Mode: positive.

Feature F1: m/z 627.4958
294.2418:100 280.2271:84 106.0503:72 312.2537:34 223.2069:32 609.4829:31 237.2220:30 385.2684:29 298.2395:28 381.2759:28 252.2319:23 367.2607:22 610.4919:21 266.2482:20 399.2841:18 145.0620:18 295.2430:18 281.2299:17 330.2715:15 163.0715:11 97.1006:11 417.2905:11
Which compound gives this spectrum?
Likely formula C35H66N2O7 ([M+H]+, ion C35H67N2O7+). Class: Carboxylic acids and derivatives. Confidence 0.98. Observed at 445 s.
Ranked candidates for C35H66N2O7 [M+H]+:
- CCCCCCCCCCCCCCC(=O)OC(CCCCCCC)CCCCCCC(=O)NCC(=O)NC(CO)C(=O)O 7%
- NAGlySer 14:0/16:0, CCCCCCCCCCCCCC(=O)OC(CCCCCCCC)CCCCCCC(=O)NCC(=O)NC(CO)C(=O)O 3%
- CC(C)CCCCCCCCCCC(=O)OC(CCCCCCCCCCC(C)C)CC(=O)NCC(=O)NC(CO)C(=O)O (in silico) 3%
- none of these 87%
Fragment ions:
- 97.1006 = C7H13+
- 106.0503 = C3H8NO3+
- 163.0715 = C5H11N2O4+
- 237.2220 = C16H29O+
- 252.2319 = C16H30NO+
- 266.2482 = C17H32NO+
- 280.2271 = C17H30NO2+
- 294.2418 = C18H32NO2+
- 298.2395 = C20H30N2+•
- 312.2537 = C18H34NO3+
- 381.2759 = C21H37N2O4+
- 385.2684 = C20H37N2O5+
- 399.2841 = C21H39N2O5+
- 609.4829 = C35H65N2O6+ (H2O lost)
- 610.4919 = C35H66N2O6+•

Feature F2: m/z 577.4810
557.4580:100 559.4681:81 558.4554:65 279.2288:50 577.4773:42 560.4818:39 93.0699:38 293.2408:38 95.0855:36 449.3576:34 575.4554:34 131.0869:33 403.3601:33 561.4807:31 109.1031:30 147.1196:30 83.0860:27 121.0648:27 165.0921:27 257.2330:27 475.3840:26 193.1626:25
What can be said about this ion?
Tentative composition C36H65O5+. Much of the strong signal is not assigned to this ion. Observed at 446 s.

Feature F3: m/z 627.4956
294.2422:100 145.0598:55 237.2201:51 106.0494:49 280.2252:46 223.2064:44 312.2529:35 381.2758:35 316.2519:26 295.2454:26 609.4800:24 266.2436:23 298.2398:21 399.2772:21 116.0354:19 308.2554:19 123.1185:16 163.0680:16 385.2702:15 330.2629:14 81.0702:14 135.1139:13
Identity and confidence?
Likely formula C35H66N2O7 ([M+H]+, ion C35H67N2O7+). Class: Carboxylic acids and derivatives. Confidence 0.97. Observed at 446 s.
Ranked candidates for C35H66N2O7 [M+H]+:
- CCCCCCCCCCCCCCC(=O)OC(CCCCCCC)CCCCCCC(=O)NCC(=O)NC(CO)C(=O)O 7%
- NAGlySer 14:0/16:0, CCCCCCCCCCCCCC(=O)OC(CCCCCCCC)CCCCCCC(=O)NCC(=O)NC(CO)C(=O)O 3%
- CC(C)CCCCCCCCCCC(=O)OC(CCCCCCCCCCC(C)C)CC(=O)NCC(=O)NC(CO)C(=O)O (in silico) 3%
- none of these 87%
Fragment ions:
- 81.0702 = C6H9+
- 106.0494 = C3H8NO3+
- 145.0598 = C5H9N2O3+
- 223.2064 = C15H27O+
- 237.2201 = C16H29O+
- 280.2252 = C17H30NO2+
- 294.2422 = C18H32NO2+
- 298.2398 = C20H30N2+•
- 312.2529 = C18H34NO3+
- 316.2519 = C20H32N2O+•
- 330.2629 = C18H36NO4+
- 381.2758 = C21H37N2O4+
- 385.2702 = C20H37N2O5+
- 609.4800 = C35H65N2O6+ (H2O lost)

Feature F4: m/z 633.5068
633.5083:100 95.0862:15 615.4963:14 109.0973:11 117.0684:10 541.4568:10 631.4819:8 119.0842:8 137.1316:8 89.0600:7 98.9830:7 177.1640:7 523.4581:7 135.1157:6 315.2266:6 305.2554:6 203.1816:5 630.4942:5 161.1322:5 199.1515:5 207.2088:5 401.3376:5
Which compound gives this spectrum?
Tentative composition C39H69O6+. Observed at 446 s.

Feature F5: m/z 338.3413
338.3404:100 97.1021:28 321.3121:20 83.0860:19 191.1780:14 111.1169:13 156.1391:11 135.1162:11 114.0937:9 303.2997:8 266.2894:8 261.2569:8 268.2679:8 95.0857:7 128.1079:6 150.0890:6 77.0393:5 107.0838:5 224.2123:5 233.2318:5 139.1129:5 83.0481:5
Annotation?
Ion formula C22H44NO+; adduct and structure open. Observed at 447 s.

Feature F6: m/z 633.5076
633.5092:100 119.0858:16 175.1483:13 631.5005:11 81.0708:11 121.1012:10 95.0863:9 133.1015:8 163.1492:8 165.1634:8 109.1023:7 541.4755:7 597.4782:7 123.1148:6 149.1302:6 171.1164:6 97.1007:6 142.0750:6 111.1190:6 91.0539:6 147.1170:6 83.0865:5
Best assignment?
Tentative composition C39H69O6+. Observed at 447 s.

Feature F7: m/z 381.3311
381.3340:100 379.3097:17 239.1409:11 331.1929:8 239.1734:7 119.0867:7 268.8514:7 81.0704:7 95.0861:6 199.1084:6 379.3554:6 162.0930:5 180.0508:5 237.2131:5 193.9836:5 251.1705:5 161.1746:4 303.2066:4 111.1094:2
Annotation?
Tentative composition C22H46NaO3+. This ion alone may not settle the call. Observed at 447 s.

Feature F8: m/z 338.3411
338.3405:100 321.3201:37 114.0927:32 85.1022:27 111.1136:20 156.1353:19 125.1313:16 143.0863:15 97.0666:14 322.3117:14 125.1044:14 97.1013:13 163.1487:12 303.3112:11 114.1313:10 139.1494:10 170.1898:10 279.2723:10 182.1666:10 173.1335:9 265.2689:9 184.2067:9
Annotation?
Tentative composition C22H44NO+. Observed at 447 s.

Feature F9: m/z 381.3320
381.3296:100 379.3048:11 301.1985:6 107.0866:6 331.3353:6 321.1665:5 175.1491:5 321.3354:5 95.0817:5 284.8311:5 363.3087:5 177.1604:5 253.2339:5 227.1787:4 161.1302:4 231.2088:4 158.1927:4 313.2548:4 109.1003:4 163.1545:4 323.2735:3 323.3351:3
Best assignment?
By mass alone: 163.1545 C6H19N4O+, 109.1003 C8H13+. Formula: undetermined. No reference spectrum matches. Observed at 448 s.

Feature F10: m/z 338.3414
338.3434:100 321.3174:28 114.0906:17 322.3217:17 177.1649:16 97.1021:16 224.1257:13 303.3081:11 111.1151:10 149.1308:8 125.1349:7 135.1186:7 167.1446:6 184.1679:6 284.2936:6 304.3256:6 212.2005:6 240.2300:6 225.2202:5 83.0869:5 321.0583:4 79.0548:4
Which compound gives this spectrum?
By mass alone: 79.0548 C6H7+. Formula: undetermined. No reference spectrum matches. Observed at 448 s.

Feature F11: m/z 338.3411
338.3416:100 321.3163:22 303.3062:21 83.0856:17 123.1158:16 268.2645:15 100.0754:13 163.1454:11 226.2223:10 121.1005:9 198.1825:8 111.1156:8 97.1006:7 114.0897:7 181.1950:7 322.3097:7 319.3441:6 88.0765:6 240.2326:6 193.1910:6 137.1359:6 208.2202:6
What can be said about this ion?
Probably FA 22:1 amide, C22H43NO, as [M+H]+. Observed at 449 s.

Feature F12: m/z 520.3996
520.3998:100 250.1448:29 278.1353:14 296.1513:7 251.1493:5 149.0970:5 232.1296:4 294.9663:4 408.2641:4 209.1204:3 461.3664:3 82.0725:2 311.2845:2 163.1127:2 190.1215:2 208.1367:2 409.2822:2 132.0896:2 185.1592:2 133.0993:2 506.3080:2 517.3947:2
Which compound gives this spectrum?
Tentative composition C28H58NO5S+. This scan alone may not settle the call. Observed at 450 s.

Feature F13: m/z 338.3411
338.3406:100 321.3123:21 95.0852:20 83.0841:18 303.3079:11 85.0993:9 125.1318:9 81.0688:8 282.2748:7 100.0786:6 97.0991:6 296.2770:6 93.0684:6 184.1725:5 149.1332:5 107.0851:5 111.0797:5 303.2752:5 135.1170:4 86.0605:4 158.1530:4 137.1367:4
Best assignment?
Ion formula C22H44NO+; adduct and structure open. Observed at 450 s.

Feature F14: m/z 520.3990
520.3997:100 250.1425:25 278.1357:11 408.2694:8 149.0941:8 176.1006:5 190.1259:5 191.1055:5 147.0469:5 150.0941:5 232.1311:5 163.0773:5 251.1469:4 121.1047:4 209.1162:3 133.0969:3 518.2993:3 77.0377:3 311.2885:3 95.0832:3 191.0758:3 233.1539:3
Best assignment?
Tentative composition C31H54NO5+. Observed at 450 s.

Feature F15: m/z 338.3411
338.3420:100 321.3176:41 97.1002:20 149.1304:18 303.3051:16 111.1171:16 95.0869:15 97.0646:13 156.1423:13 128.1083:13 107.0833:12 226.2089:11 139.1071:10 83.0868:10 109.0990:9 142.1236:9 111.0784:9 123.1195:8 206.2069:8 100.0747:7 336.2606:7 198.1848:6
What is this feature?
Ion formula C22H44NO+; adduct and structure open. Observed at 450 s.

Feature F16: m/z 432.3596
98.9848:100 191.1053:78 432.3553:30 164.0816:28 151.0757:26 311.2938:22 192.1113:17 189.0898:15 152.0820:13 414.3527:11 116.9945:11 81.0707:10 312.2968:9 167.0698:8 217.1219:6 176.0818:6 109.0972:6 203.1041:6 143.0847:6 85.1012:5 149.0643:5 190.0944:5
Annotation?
By mass alone: 151.0757 C9H11O2+, 143.0847 C11H11+, 85.1012 C6H13+. Formula: undetermined. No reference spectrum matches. Observed at 451 s.

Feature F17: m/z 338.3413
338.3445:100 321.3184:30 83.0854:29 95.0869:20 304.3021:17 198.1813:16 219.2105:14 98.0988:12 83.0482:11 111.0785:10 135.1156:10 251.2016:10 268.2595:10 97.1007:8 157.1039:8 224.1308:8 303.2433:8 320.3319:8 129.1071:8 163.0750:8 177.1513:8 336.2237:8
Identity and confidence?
Precursor loses H2O to 320.3319. By mass alone: 97.1007 C7H13+, 83.0854 C6H11+. Formula: undetermined. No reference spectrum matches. Observed at 451 s.

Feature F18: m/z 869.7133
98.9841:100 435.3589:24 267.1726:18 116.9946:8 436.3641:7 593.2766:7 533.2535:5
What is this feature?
Tentative composition C48H103O8P2+. This ion alone may not settle the call. Confidence 0.70. Observed at 455 s.
Fragment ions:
- 98.9841 = H4O4P+
- 435.3589 = C24H52O4P+

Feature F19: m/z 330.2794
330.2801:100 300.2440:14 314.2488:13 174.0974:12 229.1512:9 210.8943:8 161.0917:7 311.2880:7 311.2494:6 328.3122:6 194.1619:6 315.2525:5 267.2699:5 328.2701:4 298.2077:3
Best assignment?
Tentative composition C22H36NO+. This scan alone may not settle the call. Observed at 456 s.

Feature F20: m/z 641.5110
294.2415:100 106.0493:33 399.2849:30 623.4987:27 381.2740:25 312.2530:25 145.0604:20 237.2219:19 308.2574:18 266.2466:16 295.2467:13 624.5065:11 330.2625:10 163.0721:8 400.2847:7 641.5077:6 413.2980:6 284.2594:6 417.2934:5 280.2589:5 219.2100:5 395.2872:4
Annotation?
Likely formula C36H68N2O7 ([M+H]+, ion C36H69N2O7+). Class: Carboxylic acids and derivatives. Confidence 0.98. Observed at 458 s.
Ranked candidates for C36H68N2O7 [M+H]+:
- Topostin D (D640), CCCCCCCCCCCCCC(CC(=O)NCC(=O)NC(CO)C(=O)O)OC(=O)CCCCCCCCCCCC(C)C 14%
- CC(C)CCCCCCCCCCCC(=O)OC(CCCCCCCCCCC(C)C)CC(=O)NCC(=O)NC(CO)C(=O)O 14%
- NAGlySer 15:0/16:0, CCCCCCCCCCCCCCC(=O)OC(CCCCCCCC)CCCCCCC(=O)NCC(=O)NC(CO)C(=O)O 4%
- none of these 68%
Fragment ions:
- 106.0493 = C3H8NO3+
- 145.0604 = C5H9N2O3+
- 219.2100 = C16H27+
- 237.2219 = C16H29O+
- 266.2466 = C17H32NO+
- 284.2594 = C17H34NO2+
- 294.2415 = C18H32NO2+
- 308.2574 = C19H34NO2+
- 312.2530 = C18H34NO3+
- 330.2625 = C18H36NO4+
- 381.2740 = C21H37N2O4+
- 399.2849 = C21H39N2O5+
- 417.2934 = C21H41N2O6+
- 623.4987 = C36H67N2O6+ (H2O lost)
- 624.5065 = C36H68N2O6+•
- 641.5077 = precursor

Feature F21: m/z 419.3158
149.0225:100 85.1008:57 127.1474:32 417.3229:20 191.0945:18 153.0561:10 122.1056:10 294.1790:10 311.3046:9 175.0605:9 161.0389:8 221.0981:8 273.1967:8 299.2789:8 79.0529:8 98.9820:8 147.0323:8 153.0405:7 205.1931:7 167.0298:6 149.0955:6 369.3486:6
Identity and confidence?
Likely formula C26H42O4 ([M+H]+, ion C26H43O4+). Confidence 0.84. Observed at 458 s.
Ranked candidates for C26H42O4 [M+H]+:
- Diisononyl phthalate, CC(C)CCCCCCOC(=O)c1ccccc1C(=O)OCCCCCCC(C)C 26%
- bis(3,4,4-trimethylhexyl) benzene-1,2-dicarboxylate, CCC(C)(C)C(C)CCOC(=O)c1ccccc1C(=O)OCCC(C)C(C)(C)CC 7%
- bis(4,5-dimethylheptyl) benzene-1,2-dicarboxylate, CCC(C)C(C)CCCOC(=O)c1ccccc1C(=O)OCCCC(C)C(C)CC 6%
- Octyl decyl phthalate, CCCCCCCCCCOC(=O)c1ccccc1C(=O)OCCCCCCCC 5%
- Dinonyl phthalate, CCCCCCCCCOC(=O)c1ccccc1C(=O)OCCCCCCCCC 3%
- none of these 53%
Fragment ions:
- 85.1008 = C6H13+
- 127.1474 = C9H19+
- 149.0225 = C8H5O3+
- 149.0955 = C10H13O+

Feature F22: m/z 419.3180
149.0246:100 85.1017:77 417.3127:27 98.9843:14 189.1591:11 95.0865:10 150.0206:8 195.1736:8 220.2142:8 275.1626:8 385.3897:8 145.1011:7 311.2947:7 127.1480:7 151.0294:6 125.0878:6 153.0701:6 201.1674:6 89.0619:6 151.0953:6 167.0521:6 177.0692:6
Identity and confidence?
By mass alone: 145.1011 C11H13+, 127.1480 C9H19+, 85.1017 C6H13+. Formula: undetermined. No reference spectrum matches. Observed at 459 s.

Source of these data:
Species: Homo sapiens
Instrument: maXis
Sample: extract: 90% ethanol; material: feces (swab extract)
Study: AMG 500 09202016
Accession: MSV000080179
